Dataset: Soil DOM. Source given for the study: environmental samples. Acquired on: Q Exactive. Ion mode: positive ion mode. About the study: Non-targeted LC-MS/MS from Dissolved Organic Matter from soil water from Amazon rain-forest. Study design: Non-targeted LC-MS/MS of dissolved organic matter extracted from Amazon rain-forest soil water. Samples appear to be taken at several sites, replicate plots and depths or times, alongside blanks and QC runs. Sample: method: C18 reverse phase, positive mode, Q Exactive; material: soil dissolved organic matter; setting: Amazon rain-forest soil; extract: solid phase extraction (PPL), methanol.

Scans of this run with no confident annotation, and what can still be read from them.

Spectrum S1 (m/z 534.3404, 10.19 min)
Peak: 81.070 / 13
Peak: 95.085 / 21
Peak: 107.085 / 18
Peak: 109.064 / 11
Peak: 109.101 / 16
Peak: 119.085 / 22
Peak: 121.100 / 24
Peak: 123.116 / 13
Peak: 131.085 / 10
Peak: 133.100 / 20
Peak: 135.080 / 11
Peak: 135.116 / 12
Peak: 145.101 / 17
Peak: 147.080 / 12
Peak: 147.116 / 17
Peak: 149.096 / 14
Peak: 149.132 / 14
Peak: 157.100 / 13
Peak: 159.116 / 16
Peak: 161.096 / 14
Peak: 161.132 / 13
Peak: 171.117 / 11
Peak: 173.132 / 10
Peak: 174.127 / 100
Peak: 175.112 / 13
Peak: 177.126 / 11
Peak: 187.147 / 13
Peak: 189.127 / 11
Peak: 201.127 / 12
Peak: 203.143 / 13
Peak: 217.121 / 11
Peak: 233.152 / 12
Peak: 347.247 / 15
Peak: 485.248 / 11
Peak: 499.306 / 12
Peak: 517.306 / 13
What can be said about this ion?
Low-mass fragments fit 174.127 C12H16N+, 173.132 C13H17+, 171.117 C13H15+, 161.132 C12H17+, 159.116 C12H15+, 157.100 C12H13+, 149.132 C11H17+, 149.096 C10H13O+, 147.116 C11H15+, 145.101 C11H13+, 135.116 C10H15+, 135.080 C9H11O+, 133.100 C10H13+, 131.085 C10H11+, 123.116 C9H15+, 121.100 C9H13+, 119.085 C9H11+, 109.101 C8H13+, 109.064 C7H9O+, 107.085 C8H11+, 95.085 C7H11+, 81.070 C6H9+. No confident formula. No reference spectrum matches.

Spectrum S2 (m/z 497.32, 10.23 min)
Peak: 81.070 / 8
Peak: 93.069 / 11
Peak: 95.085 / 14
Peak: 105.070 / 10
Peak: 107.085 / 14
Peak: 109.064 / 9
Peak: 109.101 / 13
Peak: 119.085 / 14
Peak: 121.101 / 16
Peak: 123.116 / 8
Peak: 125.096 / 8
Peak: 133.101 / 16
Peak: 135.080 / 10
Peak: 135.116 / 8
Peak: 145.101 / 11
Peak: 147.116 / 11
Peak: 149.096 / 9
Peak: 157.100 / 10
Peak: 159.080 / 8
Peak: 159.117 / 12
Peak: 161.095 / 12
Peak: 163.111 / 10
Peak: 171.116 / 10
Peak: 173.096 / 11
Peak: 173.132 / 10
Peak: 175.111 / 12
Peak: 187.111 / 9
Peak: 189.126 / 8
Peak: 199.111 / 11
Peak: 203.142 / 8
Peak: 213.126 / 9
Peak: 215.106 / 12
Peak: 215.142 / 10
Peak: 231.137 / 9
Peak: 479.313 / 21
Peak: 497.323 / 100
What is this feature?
Low-mass fragments fit 173.132 C13H17+, 171.116 C13H15+, 163.111 C11H15O+, 159.117 C12H15+, 157.100 C12H13+, 149.096 C10H13O+, 147.116 C11H15+, 145.101 C11H13+, 135.116 C10H15+, 135.080 C9H11O+, 133.101 C10H13+, 125.096 C8H13O+, 123.116 C9H15+, 121.101 C9H13+, 119.085 C9H11+, 109.101 C8H13+, 109.064 C7H9O+, 107.085 C8H11+, 105.070 C8H9+, 95.085 C7H11+, 93.069 C7H9+, 81.070 C6H9+. No confident formula. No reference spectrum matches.

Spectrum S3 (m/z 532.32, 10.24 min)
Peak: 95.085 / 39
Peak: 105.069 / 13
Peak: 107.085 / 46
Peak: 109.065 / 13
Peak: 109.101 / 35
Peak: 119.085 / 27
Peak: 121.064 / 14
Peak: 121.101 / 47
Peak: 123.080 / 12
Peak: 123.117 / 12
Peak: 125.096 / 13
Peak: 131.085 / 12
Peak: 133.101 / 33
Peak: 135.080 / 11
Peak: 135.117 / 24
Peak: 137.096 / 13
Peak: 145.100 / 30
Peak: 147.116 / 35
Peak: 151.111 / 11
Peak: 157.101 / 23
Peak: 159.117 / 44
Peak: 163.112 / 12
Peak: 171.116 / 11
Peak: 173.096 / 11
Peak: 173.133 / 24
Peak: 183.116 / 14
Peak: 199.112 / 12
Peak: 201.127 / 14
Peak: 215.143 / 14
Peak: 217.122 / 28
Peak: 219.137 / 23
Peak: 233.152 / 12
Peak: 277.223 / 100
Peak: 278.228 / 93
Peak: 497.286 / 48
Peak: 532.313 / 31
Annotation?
Low-mass fragments fit 171.116 C13H15+, 159.117 C12H15+, 157.101 C12H13+, 151.111 C10H15O+, 147.116 C11H15+, 145.100 C11H13+, 137.096 C9H13O+, 135.117 C10H15+, 135.080 C9H11O+, 133.101 C10H13+, 131.085 C10H11+, 125.096 C8H13O+, 123.117 C9H15+, 123.080 C8H11O+, 121.101 C9H13+, 121.064 C8H9O+, 119.085 C9H11+, 109.101 C8H13+, 109.065 C7H9O+, 107.085 C8H11+, 105.069 C8H9+, 95.085 C7H11+. No confident formula. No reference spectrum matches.

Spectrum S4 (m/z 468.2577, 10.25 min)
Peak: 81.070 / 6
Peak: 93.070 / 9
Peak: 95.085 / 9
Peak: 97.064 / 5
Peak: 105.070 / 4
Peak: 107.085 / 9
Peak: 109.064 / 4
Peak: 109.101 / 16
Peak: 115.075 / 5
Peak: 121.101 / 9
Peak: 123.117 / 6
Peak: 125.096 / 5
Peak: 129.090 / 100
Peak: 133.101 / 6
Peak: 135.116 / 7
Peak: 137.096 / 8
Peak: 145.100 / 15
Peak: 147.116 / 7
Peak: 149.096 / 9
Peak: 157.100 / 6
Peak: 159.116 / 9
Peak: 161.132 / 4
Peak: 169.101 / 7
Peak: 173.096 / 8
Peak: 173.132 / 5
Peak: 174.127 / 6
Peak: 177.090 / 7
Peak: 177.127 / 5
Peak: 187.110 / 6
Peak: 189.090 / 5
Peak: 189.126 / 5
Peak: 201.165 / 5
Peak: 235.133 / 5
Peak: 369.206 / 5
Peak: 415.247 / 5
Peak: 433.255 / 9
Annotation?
Low-mass fragments fit 174.127 C12H16N+, 173.132 C13H17+, 169.101 C13H13+, 159.116 C12H15+, 157.100 C12H13+, 149.096 C10H13O+, 147.116 C11H15+, 145.100 C11H13+, 137.096 C9H13O+, 135.116 C10H15+, 133.101 C10H13+, 129.090 C7H13O2+, 125.096 C8H13O+, 123.117 C9H15+, 121.101 C9H13+, 115.075 C6H11O2+, 109.101 C8H13+, 107.085 C8H11+, 95.085 C7H11+, 93.070 C7H9+, 81.070 C6H9+. No confident formula. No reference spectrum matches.

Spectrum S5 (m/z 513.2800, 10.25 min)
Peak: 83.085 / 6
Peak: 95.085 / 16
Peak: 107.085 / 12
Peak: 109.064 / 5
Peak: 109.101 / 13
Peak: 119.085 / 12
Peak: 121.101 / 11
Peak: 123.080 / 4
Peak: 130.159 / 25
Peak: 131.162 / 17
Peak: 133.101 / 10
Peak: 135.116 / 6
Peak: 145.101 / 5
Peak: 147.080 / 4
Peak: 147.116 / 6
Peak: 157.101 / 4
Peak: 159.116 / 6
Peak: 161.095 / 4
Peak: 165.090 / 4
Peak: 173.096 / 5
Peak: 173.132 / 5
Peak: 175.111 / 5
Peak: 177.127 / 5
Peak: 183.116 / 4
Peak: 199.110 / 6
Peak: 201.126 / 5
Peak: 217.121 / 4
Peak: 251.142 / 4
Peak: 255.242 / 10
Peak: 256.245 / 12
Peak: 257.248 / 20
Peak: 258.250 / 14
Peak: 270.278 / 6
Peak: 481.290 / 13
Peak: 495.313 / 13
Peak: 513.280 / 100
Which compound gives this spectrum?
Low-mass fragments fit 173.132 C13H17+, 159.116 C12H15+, 157.101 C12H13+, 147.116 C11H15+, 145.101 C11H13+, 135.116 C10H15+, 133.101 C10H13+, 130.159 C8H20N+, 123.080 C8H11O+, 121.101 C9H13+, 119.085 C9H11+, 109.101 C8H13+, 109.064 C7H9O+, 107.085 C8H11+, 95.085 C7H11+, 83.085 C6H11+. No confident formula. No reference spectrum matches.

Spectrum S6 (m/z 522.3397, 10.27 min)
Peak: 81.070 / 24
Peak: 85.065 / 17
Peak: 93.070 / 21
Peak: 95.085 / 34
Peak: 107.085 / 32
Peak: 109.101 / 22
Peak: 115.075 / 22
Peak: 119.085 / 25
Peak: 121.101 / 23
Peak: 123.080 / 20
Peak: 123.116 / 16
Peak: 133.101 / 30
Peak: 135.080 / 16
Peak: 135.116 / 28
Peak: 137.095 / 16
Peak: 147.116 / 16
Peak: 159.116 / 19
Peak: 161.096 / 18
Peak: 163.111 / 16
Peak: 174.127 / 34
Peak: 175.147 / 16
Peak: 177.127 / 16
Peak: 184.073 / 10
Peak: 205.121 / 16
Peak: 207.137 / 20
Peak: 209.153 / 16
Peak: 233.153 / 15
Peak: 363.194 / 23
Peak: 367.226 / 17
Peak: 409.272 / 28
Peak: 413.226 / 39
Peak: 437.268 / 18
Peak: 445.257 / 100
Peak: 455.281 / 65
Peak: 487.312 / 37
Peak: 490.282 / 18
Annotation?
Low-mass fragments fit 174.127 C12H16N+, 163.111 C11H15O+, 159.116 C12H15+, 147.116 C11H15+, 137.095 C9H13O+, 135.116 C10H15+, 135.080 C9H11O+, 133.101 C10H13+, 123.116 C9H15+, 123.080 C8H11O+, 121.101 C9H13+, 119.085 C9H11+, 115.075 C6H11O2+, 109.101 C8H13+, 107.085 C8H11+, 95.085 C7H11+, 93.070 C7H9+, 85.065 C5H9O+, 81.070 C6H9+. No confident formula. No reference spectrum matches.

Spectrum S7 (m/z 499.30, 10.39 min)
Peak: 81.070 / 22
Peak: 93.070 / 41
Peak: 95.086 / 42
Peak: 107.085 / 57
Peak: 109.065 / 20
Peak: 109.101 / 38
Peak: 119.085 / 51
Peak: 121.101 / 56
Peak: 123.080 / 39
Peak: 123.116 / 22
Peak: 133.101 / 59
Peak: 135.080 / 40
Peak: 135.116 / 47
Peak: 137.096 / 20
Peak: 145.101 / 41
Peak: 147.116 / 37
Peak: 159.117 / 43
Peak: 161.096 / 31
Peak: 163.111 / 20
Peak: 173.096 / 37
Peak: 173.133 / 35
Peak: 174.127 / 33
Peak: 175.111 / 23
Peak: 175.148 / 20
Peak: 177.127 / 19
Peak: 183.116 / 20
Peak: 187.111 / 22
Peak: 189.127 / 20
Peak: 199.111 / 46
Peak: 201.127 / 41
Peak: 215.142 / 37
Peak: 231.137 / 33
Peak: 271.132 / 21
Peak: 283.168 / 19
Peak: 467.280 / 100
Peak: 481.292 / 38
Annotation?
Low-mass fragments fit 174.127 C12H16N+, 163.111 C11H15O+, 159.117 C12H15+, 147.116 C11H15+, 145.101 C11H13+, 137.096 C9H13O+, 135.116 C10H15+, 135.080 C9H11O+, 133.101 C10H13+, 123.116 C9H15+, 123.080 C8H11O+, 121.101 C9H13+, 119.085 C9H11+, 109.101 C8H13+, 109.065 C7H9O+, 107.085 C8H11+, 95.086 C7H11+, 93.070 C7H9+, 81.070 C6H9+. No confident formula. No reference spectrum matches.

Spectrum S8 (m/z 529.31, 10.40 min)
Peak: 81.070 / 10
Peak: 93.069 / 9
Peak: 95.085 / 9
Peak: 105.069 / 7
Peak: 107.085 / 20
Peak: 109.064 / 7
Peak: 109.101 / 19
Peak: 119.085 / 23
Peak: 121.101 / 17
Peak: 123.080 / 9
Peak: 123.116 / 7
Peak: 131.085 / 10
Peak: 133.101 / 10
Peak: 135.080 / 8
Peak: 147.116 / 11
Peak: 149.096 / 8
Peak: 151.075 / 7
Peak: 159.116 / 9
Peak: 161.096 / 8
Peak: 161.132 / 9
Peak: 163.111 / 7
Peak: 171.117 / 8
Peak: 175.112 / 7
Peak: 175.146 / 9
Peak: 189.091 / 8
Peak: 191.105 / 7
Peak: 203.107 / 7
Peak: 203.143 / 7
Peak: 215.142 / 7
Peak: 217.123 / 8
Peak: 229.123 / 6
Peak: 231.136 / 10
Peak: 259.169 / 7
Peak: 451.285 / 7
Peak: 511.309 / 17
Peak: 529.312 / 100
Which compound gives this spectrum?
Low-mass fragments fit 171.117 C13H15+, 163.111 C11H15O+, 161.132 C12H17+, 159.116 C12H15+, 149.096 C10H13O+, 147.116 C11H15+, 133.101 C10H13+, 131.085 C10H11+, 123.116 C9H15+, 123.080 C8H11O+, 121.101 C9H13+, 119.085 C9H11+, 109.101 C8H13+, 109.064 C7H9O+, 107.085 C8H11+, 105.069 C8H9+, 95.085 C7H11+, 93.069 C7H9+, 81.070 C6H9+. No confident formula. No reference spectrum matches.

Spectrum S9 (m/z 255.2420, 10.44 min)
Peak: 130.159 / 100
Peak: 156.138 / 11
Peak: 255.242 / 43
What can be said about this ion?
Low-mass fragments fit 156.138 C9H18NO+, 130.159 C8H20N+. No confident formula. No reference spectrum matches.

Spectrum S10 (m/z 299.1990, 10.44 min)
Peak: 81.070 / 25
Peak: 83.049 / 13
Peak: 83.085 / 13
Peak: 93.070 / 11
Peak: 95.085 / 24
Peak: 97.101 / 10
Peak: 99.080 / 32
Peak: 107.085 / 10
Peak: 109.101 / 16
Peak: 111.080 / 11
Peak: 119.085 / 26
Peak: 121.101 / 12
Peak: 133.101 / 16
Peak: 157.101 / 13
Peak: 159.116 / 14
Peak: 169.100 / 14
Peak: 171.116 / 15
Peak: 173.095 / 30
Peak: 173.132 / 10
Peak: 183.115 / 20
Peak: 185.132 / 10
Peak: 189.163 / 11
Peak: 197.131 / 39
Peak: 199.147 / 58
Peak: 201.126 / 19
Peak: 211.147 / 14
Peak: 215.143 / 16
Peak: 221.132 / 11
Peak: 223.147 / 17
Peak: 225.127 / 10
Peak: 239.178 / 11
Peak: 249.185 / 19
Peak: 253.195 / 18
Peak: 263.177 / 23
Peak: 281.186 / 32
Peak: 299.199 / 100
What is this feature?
Low-mass fragments fit 173.132 C13H17+, 171.116 C13H15+, 169.100 C13H13+, 159.116 C12H15+, 157.101 C12H13+, 133.101 C10H13+, 121.101 C9H13+, 119.085 C9H11+, 111.080 C7H11O+, 109.101 C8H13+, 107.085 C8H11+, 99.080 C6H11O+, 97.101 C7H13+, 95.085 C7H11+, 93.070 C7H9+, 83.085 C6H11+, 83.049 C5H7O+, 81.070 C6H9+. No confident formula. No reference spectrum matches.

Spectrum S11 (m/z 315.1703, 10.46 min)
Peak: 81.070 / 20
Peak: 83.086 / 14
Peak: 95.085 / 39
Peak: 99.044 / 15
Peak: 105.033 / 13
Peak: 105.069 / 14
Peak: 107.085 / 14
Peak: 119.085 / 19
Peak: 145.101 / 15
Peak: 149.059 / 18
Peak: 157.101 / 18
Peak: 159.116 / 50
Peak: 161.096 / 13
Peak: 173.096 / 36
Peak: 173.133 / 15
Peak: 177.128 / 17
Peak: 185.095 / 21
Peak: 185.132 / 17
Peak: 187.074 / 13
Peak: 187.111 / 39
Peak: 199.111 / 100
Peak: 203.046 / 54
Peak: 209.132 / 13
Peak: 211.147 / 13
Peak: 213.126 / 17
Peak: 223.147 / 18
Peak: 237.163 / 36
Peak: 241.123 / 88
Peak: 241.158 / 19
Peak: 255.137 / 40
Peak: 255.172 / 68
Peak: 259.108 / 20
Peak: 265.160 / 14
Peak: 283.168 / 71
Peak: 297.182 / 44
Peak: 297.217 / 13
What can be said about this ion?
Low-mass fragments fit 159.116 C12H15+, 157.101 C12H13+, 145.101 C11H13+, 119.085 C9H11+, 107.085 C8H11+, 105.069 C8H9+, 99.044 C5H7O2+, 95.085 C7H11+, 83.086 C6H11+, 81.070 C6H9+. No confident formula. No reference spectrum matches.

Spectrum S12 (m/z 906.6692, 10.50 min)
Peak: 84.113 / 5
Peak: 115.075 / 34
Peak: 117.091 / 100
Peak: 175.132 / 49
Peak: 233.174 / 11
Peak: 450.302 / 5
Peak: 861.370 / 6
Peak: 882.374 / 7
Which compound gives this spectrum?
Low-mass fragments fit 117.091 C6H13O2+, 115.075 C6H11O2+. No confident formula. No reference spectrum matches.

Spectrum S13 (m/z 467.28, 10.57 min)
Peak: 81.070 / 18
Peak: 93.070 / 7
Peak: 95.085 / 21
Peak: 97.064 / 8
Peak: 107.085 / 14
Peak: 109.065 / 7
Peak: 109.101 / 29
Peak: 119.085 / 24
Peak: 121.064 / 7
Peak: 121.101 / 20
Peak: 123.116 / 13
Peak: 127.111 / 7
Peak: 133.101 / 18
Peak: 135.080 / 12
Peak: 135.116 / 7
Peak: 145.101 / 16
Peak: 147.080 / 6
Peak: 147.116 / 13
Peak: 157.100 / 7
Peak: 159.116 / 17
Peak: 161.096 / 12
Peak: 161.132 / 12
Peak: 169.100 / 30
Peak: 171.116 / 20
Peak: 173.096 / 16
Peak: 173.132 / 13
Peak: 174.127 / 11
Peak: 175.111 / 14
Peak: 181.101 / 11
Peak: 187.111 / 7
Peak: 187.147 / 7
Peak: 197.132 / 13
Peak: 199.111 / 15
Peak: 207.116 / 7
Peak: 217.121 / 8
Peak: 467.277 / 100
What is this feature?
Low-mass fragments fit 174.127 C12H16N+, 173.132 C13H17+, 171.116 C13H15+, 169.100 C13H13+, 161.132 C12H17+, 159.116 C12H15+, 157.100 C12H13+, 147.116 C11H15+, 145.101 C11H13+, 135.116 C10H15+, 135.080 C9H11O+, 133.101 C10H13+, 127.111 C8H15O+, 123.116 C9H15+, 121.101 C9H13+, 121.064 C8H9O+, 119.085 C9H11+, 109.101 C8H13+, 109.065 C7H9O+, 107.085 C8H11+, 97.064 C6H9O+, 95.085 C7H11+, 93.070 C7H9+, 81.070 C6H9+. No confident formula. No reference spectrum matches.

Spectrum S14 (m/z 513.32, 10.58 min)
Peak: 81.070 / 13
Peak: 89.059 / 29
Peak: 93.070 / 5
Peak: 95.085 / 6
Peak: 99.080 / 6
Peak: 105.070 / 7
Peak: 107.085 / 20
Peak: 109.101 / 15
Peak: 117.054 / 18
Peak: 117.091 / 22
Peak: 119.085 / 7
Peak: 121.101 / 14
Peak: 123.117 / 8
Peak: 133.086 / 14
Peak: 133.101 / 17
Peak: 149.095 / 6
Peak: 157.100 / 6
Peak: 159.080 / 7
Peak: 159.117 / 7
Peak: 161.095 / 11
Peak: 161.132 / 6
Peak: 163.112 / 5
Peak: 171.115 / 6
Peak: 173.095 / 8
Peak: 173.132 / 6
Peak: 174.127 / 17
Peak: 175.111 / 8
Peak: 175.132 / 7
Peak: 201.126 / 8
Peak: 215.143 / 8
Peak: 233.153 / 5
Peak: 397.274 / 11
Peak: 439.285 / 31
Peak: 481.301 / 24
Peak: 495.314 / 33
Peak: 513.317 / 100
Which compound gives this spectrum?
Low-mass fragments fit 174.127 C12H16N+, 173.132 C13H17+, 171.115 C13H15+, 161.132 C12H17+, 159.117 C12H15+, 157.100 C12H13+, 149.095 C10H13O+, 133.101 C10H13+, 133.086 C6H13O3+, 123.117 C9H15+, 121.101 C9H13+, 119.085 C9H11+, 117.091 C6H13O2+, 117.054 C5H9O3+, 109.101 C8H13+, 107.085 C8H11+, 105.070 C8H9+, 99.080 C6H11O+, 95.085 C7H11+, 93.070 C7H9+, 89.059 C4H9O2+, 81.070 C6H9+. No confident formula. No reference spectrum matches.

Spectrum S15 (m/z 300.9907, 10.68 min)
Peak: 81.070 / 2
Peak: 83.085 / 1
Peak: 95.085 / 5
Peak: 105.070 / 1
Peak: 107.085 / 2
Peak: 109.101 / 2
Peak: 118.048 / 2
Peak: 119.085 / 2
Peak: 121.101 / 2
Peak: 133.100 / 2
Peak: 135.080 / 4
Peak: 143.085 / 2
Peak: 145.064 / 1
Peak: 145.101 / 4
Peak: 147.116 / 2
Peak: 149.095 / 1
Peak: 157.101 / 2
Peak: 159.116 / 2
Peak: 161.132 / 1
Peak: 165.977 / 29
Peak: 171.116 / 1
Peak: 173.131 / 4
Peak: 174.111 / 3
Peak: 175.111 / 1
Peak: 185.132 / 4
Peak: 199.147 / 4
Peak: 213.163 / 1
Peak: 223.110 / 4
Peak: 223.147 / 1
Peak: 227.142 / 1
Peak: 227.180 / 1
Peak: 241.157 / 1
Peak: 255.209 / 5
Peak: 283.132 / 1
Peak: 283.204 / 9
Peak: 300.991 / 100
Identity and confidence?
Low-mass fragments fit 95.085 C7H11+, 81.070 C6H9+. No confident formula. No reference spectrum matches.

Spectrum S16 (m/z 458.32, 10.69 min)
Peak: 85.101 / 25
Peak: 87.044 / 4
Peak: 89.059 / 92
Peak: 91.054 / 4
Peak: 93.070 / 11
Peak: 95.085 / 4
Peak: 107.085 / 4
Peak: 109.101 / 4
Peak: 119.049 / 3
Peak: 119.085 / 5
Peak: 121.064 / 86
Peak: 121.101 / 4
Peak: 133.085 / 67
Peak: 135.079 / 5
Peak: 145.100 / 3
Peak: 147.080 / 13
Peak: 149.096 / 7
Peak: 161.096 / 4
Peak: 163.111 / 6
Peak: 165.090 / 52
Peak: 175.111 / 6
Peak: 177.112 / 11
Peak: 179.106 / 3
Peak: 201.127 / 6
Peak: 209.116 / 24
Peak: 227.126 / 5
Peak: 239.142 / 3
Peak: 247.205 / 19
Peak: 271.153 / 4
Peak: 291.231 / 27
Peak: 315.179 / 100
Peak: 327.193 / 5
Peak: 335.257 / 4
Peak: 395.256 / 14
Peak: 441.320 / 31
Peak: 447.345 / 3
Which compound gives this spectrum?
Low-mass fragments fit 163.111 C11H15O+, 149.096 C10H13O+, 133.085 C6H13O3+, 121.064 C8H9O+, 93.070 C7H9+, 89.059 C4H9O2+, 85.101 C6H13+. No confident formula. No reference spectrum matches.
